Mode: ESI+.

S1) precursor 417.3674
81.0721 : 0.05
83.0867 : 0.04 [C6H11+]
93.0707 : 0.12 [C7H9+]
95.0842 : 0.03
97.1009 : 0.06 [C7H13+]
107.0482 : 0.10 [C7H7O+]
111.0443 : 0.07 [C6H7O2+]
111.1160 : 0.05 [C8H15+]
121.1009 : 0.58 [C9H13+]
122.1045 : 0.06
125.0593 : 0.11 [C7H9O2+]
131.0831 : 0.07
139.1114 : 0.04
149.0949 : 0.50 [C10H13O+]
150.0991 : 0.06
167.1060 : 1.00 [C10H15O2+]
168.1088 : 0.11
417.3712 : 0.22 [C28H49O2+ (precursor)]
Result: Tentative composition C28H49O2+. Estimated probability 0.53. Eluted at 18.9 min.

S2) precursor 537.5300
281.2941 : 0.36 [C18H37N2+]
282.2793 : 0.31 [C18H36NO+]
283.2816 : 0.05
299.3043 : 0.54 [C18H39N2O+]
300.3077 : 0.11
537.5351 : 1.00 [C34H69N2O2+ (precursor)]
Result: [M+H]+ of C34H68N2O2; a weak lead is N-[2-(hexadecanoylamino)ethyl]hexadecanamide, CCCCCCCCCCCCCCCC(=O)NCCNC(=O)CCCCCCCCCCCCCCC or something close to it. Likely class: Fatty Acyls. Estimated probability 0.66. Eluted at 18.9 min.
Possible structures for C34H68N2O2 [M+H]+ (probability): N-[2-(hexadecanoylamino)ethyl]hexadecanamide, CCCCCCCCCCCCCCCC(=O)NCCNC(=O)CCCCCCCCCCCCCCC 0.66; none of these 0.34

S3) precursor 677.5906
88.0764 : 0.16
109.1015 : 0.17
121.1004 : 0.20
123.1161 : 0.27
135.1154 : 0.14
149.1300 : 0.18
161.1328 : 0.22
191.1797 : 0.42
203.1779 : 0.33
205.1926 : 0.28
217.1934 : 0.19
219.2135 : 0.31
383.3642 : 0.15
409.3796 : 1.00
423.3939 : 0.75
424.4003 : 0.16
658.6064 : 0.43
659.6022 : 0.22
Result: Low-mass fragments fit 109.1015 C8H13+, 88.0764 C4H10NO+. Eluted at 18.9 min.

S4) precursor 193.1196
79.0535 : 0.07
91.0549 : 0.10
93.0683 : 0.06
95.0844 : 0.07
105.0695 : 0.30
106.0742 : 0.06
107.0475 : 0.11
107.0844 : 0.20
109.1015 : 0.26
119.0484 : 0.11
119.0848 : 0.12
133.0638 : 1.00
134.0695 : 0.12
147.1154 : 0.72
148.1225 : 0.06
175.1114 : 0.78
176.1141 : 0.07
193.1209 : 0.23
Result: Precursor loses CH2O2 to 147.1154. Low-mass fragments fit 109.1015 C8H13+. Eluted at 18.9 min.

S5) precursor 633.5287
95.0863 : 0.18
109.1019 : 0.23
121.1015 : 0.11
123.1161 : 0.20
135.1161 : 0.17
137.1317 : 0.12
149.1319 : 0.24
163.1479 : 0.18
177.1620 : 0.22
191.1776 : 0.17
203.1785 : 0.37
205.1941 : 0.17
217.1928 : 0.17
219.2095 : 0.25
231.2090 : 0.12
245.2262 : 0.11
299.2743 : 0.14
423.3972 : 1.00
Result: Ranked ion formulas (unconfirmed): C43H69O3+ (score 0.12, explains 97%). Low-mass fragments fit 121.1015 C9H13+, 109.1019 C8H13+, 95.0863 C7H11+. Eluted at 18.9 min.

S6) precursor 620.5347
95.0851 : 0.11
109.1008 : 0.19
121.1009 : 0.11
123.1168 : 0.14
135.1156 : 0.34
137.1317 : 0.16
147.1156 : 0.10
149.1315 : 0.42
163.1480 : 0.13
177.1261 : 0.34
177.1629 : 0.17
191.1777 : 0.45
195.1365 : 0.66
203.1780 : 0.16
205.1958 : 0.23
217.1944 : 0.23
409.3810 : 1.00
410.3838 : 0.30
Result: Ranked ion formulas (unconfirmed): C42H70NO2+ (score 0.13, explains 91%). Eluted at 18.9 min.

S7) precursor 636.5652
95.0855 : 0.19 [C7H11+]
109.1013 : 0.24 [C8H13+]
123.1162 : 0.25 [C9H15+]
135.1161 : 0.15 [C10H15+]
137.1313 : 0.16 [C10H17+]
149.1313 : 0.33 [C11H17+]
163.1473 : 0.28 [C12H19+]
177.1633 : 0.24 [C13H21+]
191.1781 : 0.21 [C14H23+]
203.1787 : 0.48 [C15H23+]
205.1933 : 0.20 [C15H25+]
217.1936 : 0.21 [C16H25+]
219.2096 : 0.33 [C16H27+]
231.2097 : 0.14 [C17H27+]
245.2243 : 0.15 [C18H29+]
299.2710 : 0.15 [C22H35+]
423.3974 : 1.00 [C31H51+]
424.3993 : 0.37
Result: Tentative composition C43H74NO2+. A better scan would help confirm this. Estimated probability 0.60. Eluted at 19.0 min.

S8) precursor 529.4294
95.0862 : 0.07 [C7H11+]
107.0494 : 0.06 [C7H7O+]
109.1016 : 0.07 [C8H13+]
121.0603 : 0.08
133.0644 : 0.17 [C9H9O+]
137.1319 : 0.10 [C10H17+]
147.1160 : 0.14 [C11H15+]
175.1109 : 0.55 [C12H15O+]
175.1370 : 0.07
177.0533 : 0.07 [C10H9O3+]
191.1775 : 0.20 [C14H23+]
195.0636 : 0.10 [C10H11O4+]
205.1940 : 0.07 [C15H25+]
219.2094 : 0.21 [C16H27+]
409.3795 : 1.00 [C30H49+]
410.3839 : 0.35
469.3987 : 0.12 [C32H53O2+ (C2H4O2 lost)]
470.4069 : 0.08
Result: The ion is C34H57O4+. A better scan would help confirm this. Estimated probability 0.91. Eluted at 19.0 min.

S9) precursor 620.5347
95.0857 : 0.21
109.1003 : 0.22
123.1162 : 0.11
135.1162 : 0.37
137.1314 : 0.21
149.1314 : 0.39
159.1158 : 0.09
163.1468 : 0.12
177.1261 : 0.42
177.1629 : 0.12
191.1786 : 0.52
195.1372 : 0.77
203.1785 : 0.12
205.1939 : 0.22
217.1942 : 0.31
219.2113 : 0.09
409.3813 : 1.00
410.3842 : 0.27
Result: Ranked ion formulas (unconfirmed): C42H70NO2+ (score 0.11, explains 92%). Eluted at 19.0 min.

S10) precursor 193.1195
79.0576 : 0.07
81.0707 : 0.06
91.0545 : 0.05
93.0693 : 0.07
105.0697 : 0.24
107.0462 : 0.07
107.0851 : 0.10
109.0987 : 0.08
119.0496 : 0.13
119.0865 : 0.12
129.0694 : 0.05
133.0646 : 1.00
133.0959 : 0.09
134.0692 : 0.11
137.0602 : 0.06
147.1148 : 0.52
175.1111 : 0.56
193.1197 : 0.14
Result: Precursor loses CH2O2 to 147.1148. Low-mass fragments fit 81.0707 C6H9+. Eluted at 19.0 min.

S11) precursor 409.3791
95.0858 : 0.21 [C7H11+]
107.0856 : 0.09 [C8H11+]
109.1009 : 0.27 [C8H13+]
121.1004 : 0.12 [C9H13+]
123.1162 : 0.16 [C9H15+]
135.1160 : 0.18 [C10H15+]
137.1318 : 0.14 [C10H17+]
149.1317 : 0.33 [C11H17+]
163.1469 : 0.18 [C12H19+]
177.1626 : 0.10 [C13H21+]
189.1629 : 0.09 [C14H21+]
191.1787 : 0.56 [C14H23+]
203.1780 : 0.32 [C15H23+]
205.1943 : 0.39 [C15H25+]
217.1937 : 0.22 [C16H25+]
219.2097 : 0.17 [C16H27+]
231.2091 : 0.10 [C17H27+]
409.3819 : 1.00 [C30H49+ (precursor)]
Result: The ion is C30H49+. A better scan would help confirm this. Estimated probability 0.91. Eluted at 19.0 min.

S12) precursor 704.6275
88.0753 : 0.02
95.0854 : 0.02
109.1010 : 0.03
123.1164 : 0.03
137.1310 : 0.04 [C10H17+]
149.1319 : 0.03
177.1626 : 0.10 [C13H21+]
191.1787 : 0.06 [C14H23+]
203.1772 : 0.02
205.1941 : 0.05 [C15H25+]
217.1940 : 0.03
231.2094 : 0.11 [C17H27+]
259.2389 : 0.09 [C19H31+]
271.2389 : 0.04
313.2874 : 0.02
409.3818 : 1.00 [C30H49+]
410.3845 : 0.35
411.3881 : 0.04
Result: Likely formula C48H78O2 ([M+NH4]+, ion C48H82NO2+). Likely class: Prenol lipids. Estimated probability 0.89. Eluted at 19.0 min.
Possible structures for C48H78O2 [M+NH4]+ (probability): C=C(C)C1CCC2(C)CCC3(C)C(CCC4C5(C)CCC(OC(=O)CCCCCCCC=CCC=CCC=CCC)C(C)(C)C5CCC43C)C12 0.05; CCCCCC=CCC=CCC=CCCCCC(=O)OC1CCC2(C)C3=C(CCC2C1(C)C)C1(C)CCC(C(C)CCC=C(C)C)C1(C)CC3 0.04; CCC=CCC=CCC=CCCCCCCCC(=O)OC1CCC2(C)C(CCC3(C)C2CC=C2C4C(C)C(C)CCC4(C)CCC23C)C1(C)C 0.04; none of these 0.87

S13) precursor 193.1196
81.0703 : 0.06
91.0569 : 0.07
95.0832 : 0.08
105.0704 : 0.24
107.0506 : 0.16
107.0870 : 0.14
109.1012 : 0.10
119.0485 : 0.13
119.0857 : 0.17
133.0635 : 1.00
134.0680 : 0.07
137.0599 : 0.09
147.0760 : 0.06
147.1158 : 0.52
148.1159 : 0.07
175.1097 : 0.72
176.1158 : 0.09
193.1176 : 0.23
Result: Ranked ion formulas (unconfirmed): C10H18NaO2+ (score 0.20, explains 78%). Precursor loses H2O to 175.1097. Low-mass fragments fit 81.0703 C6H9+. Eluted at 19.0 min.

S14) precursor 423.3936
95.0853 : 0.15 [C7H11+]
109.1001 : 0.17 [C8H13+]
121.1007 : 0.09 [C9H13+]
123.1172 : 0.18 [C9H15+]
135.1162 : 0.18 [C10H15+]
137.1321 : 0.10 [C10H17+]
149.1315 : 0.26 [C11H17+]
163.1471 : 0.17 [C12H19+]
177.1632 : 0.17 [C13H21+]
191.1782 : 0.25 [C14H23+]
203.1777 : 0.28 [C15H23+]
205.1940 : 0.19 [C15H25+]
217.1940 : 0.20 [C16H25+]
219.2088 : 0.23 [C16H27+]
231.2101 : 0.14 [C17H27+]
299.2725 : 0.11 [C22H35+]
339.3022 : 0.11 [C25H39+ (C6H12 lost)]
423.3977 : 1.00 [C31H51+ (precursor)]
Result: Tentative composition C31H51+. Estimated probability 0.81. Eluted at 19.0 min.

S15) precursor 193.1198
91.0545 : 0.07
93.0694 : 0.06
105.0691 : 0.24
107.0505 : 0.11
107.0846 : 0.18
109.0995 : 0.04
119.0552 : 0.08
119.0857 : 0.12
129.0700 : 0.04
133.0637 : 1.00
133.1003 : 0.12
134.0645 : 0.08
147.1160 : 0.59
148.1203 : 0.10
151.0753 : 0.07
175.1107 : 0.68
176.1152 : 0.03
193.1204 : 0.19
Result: Ranked ion formulas (unconfirmed): C10H18NaO2+ (score 0.28, explains 81%). Eluted at 19.0 min.

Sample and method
Instrument: Maxis II q-TOF
Preparation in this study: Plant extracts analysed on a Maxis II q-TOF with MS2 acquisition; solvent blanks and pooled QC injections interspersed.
Run type: pooled QC
Data set: Various plant parts
Repository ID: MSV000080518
